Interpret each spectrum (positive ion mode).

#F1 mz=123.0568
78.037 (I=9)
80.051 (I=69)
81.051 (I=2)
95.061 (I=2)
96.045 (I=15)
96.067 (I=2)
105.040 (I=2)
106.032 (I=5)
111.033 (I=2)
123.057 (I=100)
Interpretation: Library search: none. No formula scored well. Precursor loses HCN to 96.045, HNCO to 80.051. Retention time: 114 s.

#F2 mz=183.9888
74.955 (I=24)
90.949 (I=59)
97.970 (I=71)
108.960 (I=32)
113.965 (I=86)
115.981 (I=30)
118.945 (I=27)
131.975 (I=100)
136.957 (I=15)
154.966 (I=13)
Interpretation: Reads as inorganic or metal-containing ion. Retention time: 103 s.

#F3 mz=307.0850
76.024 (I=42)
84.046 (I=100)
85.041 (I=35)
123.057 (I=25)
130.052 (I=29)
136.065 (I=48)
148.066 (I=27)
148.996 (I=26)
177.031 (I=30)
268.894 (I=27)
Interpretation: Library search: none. No formula scored well. Retention time: 90 s.

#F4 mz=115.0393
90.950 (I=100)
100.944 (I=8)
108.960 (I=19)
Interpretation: Reads as inorganic or metal-containing ion. This scan alone may not settle the call. Retention time: 106 s.

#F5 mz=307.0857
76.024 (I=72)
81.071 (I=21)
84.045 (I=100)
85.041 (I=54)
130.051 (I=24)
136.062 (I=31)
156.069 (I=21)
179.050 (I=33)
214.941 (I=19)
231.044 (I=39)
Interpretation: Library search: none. No formula scored well. By mass alone: 85.041 C3H5N2O+, 84.045 C4H6NO+, 81.071 C6H9+. Possible markers: 84.045 (glutamate or glutamine fragment). Retention time: 89 s.

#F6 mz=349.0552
90.950 (I=17)
97.031 (I=9)
98.987 (I=17)
110.038 (I=18)
119.036 (I=26)
136.064 (I=79)
137.046 (I=100)
138.055 (I=10) "C7H8NO2+"
195.887 (I=10)
199.989 (I=10)
Interpretation: Likely Inosine-5'-monophosphate, O=c1nc[nH]c2c1ncn2C1OC(COP(=O)(O)O)C(O)C1O or a close isomer (C10H13N4O8P, [M+H]+). Retention time: 95 s.
Possible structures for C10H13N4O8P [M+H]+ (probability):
Inosine-5'-monophosphate, O=c1nc[nH]c2c1ncn2C1OC(COP(=O)(O)O)C(O)C1O 0.48
inosine 3'-monophosphate, O=P(O)(O)OC1C(CO)OC(n2cnc3c(O)ncnc32)C1O 0.17
Inosine 2'-phosphate, O=c1nc[nH]c2c1ncn2C1OC(CO)C(O)C1OP(=O)(O)O 0.06
other 0.29

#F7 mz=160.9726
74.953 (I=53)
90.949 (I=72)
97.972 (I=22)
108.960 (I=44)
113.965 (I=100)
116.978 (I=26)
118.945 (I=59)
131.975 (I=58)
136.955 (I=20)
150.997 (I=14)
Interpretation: Reads as inorganic or metal-containing ion. Retention time: 95 s.

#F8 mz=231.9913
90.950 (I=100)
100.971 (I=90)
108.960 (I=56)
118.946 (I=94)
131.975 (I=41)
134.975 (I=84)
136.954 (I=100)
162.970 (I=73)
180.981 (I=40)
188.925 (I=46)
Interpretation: Reads as inorganic or metal-containing ion. This scan alone may not settle the call. Retention time: 89 s.

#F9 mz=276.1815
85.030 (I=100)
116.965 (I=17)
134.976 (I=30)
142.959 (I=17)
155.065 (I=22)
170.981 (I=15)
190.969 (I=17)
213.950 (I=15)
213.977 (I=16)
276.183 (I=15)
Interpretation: Tentative composition C13H26NO5+. This scan alone may not settle the call. Much of the strong signal is not assigned to this ion. Retention time: 106 s.

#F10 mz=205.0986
85.030 (I=17) "C4H5O2+"
117.060 (I=14)
117.071 (I=19) "C9H9+"
118.066 (I=100) "C8H8N+"
119.072 (I=13)
130.066 (I=15) "C9H8N+"
142.069 (I=13)
144.081 (I=11) "C10H10N+"
146.063 (I=51)
188.070 (I=25) "C11H10NO2+"
Interpretation: [M+H]+ of C11H12N2O2; best candidate, uncertain: Tryptophan, NC(Cc1c[nH]c2ccccc12)C(=O)O. Class: Indoles and derivatives. Retention time: 110 s.
Possible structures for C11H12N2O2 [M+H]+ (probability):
Tryptophan, NC(Cc1c[nH]c2ccccc12)C(=O)O 0.56
other 0.44

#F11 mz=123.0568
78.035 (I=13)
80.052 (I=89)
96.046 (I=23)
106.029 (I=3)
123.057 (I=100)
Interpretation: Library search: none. No formula scored well. Precursor loses HCN to 96.046, HNCO to 80.052, CH3NO to 78.035. Retention time: 112 s.

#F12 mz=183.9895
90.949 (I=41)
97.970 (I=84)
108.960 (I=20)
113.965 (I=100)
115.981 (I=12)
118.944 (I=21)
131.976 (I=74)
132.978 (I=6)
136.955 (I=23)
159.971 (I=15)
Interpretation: Reads as inorganic or metal-containing ion. Retention time: 100 s.

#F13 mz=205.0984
85.027 (I=24) "C4H5O2+"
115.057 (I=22)
118.067 (I=100) "C8H8N+"
119.069 (I=29)
130.066 (I=34) "C9H8N+"
132.086 (I=28)
144.083 (I=45)
146.060 (I=62) "C9H8NO+"
170.061 (I=28) "C11H8NO+"
188.071 (I=76) "C11H10NO2+"
Interpretation: [M+H]+ of C11H12N2O2; best candidate, uncertain: Tryptophan, NC(Cc1c[nH]c2ccccc12)C(=O)O. Class: Indoles and derivatives. Retention time: 117 s.
Possible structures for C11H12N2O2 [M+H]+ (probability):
Tryptophan, NC(Cc1c[nH]c2ccccc12)C(=O)O 0.67
other 0.33

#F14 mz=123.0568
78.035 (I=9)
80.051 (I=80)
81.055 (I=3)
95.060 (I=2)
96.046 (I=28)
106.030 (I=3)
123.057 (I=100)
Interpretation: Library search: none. No formula scored well. Precursor loses HCN to 96.046, HNCO to 80.051, CH3NO to 78.035. By mass alone: 96.046 C5H6NO+, 80.051 C5H6N+. Retention time: 89 s.

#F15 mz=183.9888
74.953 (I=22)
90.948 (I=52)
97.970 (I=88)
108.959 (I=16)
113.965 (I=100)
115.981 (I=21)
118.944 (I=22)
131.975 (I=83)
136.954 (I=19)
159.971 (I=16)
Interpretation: Reads as inorganic or metal-containing ion. Retention time: 104 s.

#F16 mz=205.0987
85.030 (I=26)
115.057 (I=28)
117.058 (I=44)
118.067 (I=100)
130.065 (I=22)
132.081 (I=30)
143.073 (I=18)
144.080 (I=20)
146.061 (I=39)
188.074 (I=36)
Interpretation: Ion formula C11H13N2O2+; adduct and structure open. This scan alone may not settle the call. Retention time: 99 s.

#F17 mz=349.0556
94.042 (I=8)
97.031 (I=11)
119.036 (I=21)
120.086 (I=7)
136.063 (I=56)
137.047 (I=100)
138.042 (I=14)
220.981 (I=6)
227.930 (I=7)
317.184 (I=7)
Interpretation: [M+H]+ of C10H13N4O8P; best candidate, uncertain: Inosine-5'-monophosphate, O=c1nc[nH]c2c1ncn2C1OC(COP(=O)(O)O)C(O)C1O. Retention time: 91 s.
Possible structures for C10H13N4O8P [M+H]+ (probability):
Inosine-5'-monophosphate, O=c1nc[nH]c2c1ncn2C1OC(COP(=O)(O)O)C(O)C1O 0.56
inosine 3'-monophosphate, O=P(O)(O)OC1C(CO)OC(n2cnc3c(O)ncnc32)C1O 0.13
O=P(O)(O)OCC1OC(n2cnc3nc(O)ncc32)C(O)C1O 0.13
Inosine 2'-phosphate, O=c1nc[nH]c2c1ncn2C1OC(CO)C(O)C1OP(=O)(O)O 0.05
other 0.13

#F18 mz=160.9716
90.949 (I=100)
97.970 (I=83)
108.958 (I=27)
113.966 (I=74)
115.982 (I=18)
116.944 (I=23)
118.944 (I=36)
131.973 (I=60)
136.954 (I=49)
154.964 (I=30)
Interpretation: Reads as inorganic or metal-containing ion. Retention time: 118 s.

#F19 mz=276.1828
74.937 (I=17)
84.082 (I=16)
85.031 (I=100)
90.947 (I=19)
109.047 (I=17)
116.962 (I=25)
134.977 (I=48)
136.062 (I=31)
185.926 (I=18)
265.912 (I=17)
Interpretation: Tentative composition C13H26NO5+. This scan alone may not settle the call. Much of the strong signal is not assigned to this ion. Retention time: 91 s.

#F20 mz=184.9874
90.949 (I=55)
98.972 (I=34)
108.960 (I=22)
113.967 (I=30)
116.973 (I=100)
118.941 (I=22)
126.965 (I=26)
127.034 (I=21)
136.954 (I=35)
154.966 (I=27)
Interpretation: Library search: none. No formula scored well. Retention time: 90 s.

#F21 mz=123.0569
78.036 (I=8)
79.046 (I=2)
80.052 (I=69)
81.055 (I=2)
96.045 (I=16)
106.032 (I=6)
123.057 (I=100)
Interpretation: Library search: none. No formula scored well. Precursor loses HCN to 96.045, HNCO to 80.052, CH3NO to 78.036. Retention time: 96 s.

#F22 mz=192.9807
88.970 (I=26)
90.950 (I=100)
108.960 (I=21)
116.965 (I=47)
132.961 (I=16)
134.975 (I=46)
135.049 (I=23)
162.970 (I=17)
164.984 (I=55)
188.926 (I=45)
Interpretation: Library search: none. No formula scored well. Precursor loses CH2O to 162.970, C2H4O2 to 132.961. Retention time: 93 s.

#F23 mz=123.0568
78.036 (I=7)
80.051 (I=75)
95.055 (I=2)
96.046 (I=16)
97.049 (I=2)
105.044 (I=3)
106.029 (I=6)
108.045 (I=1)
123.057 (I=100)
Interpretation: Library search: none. No formula scored well. Precursor loses HCN to 96.046, HNCO to 80.051. By mass alone: 96.046 C5H6NO+, 80.051 C5H6N+. Retention time: 113 s.

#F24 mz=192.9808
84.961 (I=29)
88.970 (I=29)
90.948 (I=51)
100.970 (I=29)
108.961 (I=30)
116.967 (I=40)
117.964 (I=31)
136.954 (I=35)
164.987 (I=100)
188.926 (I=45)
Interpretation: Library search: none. No formula scored well. Precursor loses CO to 164.987. Retention time: 89 s.

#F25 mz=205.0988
85.029 (I=22) "C4H5O2+"
91.057 (I=32)
117.060 (I=27)
118.067 (I=100) "C8H8N+"
132.081 (I=22) "C9H10N+"
142.066 (I=21) "C10H8N+"
143.076 (I=29)
144.083 (I=30)
146.064 (I=44)
188.072 (I=42) "C11H10NO2+"
Interpretation: [M+H]+ of C11H12N2O2; best candidate, uncertain: Tryptophan, NC(Cc1c[nH]c2ccccc12)C(=O)O. Class: Indoles and derivatives. This scan alone may not settle the call. Retention time: 109 s.
Possible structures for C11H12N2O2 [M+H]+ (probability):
Tryptophan, NC(Cc1c[nH]c2ccccc12)C(=O)O 0.67
other 0.33

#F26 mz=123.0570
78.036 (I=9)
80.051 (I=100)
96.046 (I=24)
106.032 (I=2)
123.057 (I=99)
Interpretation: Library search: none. No formula scored well. Precursor loses HCN to 96.046, HNCO to 80.051. Retention time: 90 s.

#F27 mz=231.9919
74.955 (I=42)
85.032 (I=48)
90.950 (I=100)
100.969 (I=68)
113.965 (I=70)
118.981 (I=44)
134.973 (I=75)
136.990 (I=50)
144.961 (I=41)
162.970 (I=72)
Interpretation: Reads as inorganic or metal-containing ion. This scan alone may not settle the call. Retention time: 90 s.

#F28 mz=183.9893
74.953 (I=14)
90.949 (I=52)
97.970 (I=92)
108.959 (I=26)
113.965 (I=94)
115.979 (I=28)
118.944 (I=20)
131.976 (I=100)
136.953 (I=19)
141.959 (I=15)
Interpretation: Reads as inorganic or metal-containing ion. Retention time: 102 s.

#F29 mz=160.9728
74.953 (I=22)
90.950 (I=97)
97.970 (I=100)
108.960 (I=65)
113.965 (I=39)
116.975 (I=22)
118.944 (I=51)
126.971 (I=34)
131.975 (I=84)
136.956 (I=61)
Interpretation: Reads as inorganic or metal-containing ion. Retention time: 116 s.

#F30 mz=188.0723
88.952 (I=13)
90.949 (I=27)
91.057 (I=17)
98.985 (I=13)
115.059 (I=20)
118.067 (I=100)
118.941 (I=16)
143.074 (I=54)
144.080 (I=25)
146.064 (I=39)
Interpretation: Tentative composition C11H10NO2+. Much of the strong signal is not assigned to this ion. Retention time: 108 s.

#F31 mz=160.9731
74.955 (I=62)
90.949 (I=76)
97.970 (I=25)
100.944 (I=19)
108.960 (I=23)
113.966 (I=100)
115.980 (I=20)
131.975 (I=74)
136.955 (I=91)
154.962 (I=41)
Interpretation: Reads as inorganic or metal-containing ion. Retention time: 107 s.

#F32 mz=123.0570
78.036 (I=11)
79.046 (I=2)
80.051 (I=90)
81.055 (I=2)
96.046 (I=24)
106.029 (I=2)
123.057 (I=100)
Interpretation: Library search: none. No formula scored well. Precursor loses HCN to 96.046, HNCO to 80.051, CH3NO to 78.036. By mass alone: 96.046 C5H6NO+, 80.051 C5H6N+. Retention time: 92 s.

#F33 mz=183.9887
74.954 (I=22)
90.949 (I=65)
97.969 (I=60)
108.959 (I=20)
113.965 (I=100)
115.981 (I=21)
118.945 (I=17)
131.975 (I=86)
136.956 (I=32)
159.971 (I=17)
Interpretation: Reads as inorganic or metal-containing ion. Retention time: 94 s.

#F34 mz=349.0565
84.045 (I=7) "C4H6NO+"
97.031 (I=18)
106.944 (I=6)
110.036 (I=10)
136.062 (I=34)
137.047 (I=100)
138.052 (I=6)
148.077 (I=5) "C9H10NO+"
153.058 (I=7)
288.950 (I=7)
Interpretation: Ion C10H14N4O8P+, likely [M+H]+ of C10H13N4O8P; structure open. Retention time: 93 s.
Possible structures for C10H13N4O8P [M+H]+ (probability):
Inosine-5'-monophosphate, O=c1nc[nH]c2c1ncn2C1OC(COP(=O)(O)O)C(O)C1O 0.26
inosine 3'-monophosphate, O=P(O)(O)OC1C(CO)OC(n2cnc3c(O)ncnc32)C1O 0.07
Inosine 2'-phosphate, O=c1nc[nH]c2c1ncn2C1OC(CO)C(O)C1OP(=O)(O)O 0.04
O=C1N=CN=C2C1N=CN2C1OC(COP(=O)(O)O)C(O)C1O 0.04
other 0.59

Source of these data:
Species: Mus musculus
MS platform: maXis
Study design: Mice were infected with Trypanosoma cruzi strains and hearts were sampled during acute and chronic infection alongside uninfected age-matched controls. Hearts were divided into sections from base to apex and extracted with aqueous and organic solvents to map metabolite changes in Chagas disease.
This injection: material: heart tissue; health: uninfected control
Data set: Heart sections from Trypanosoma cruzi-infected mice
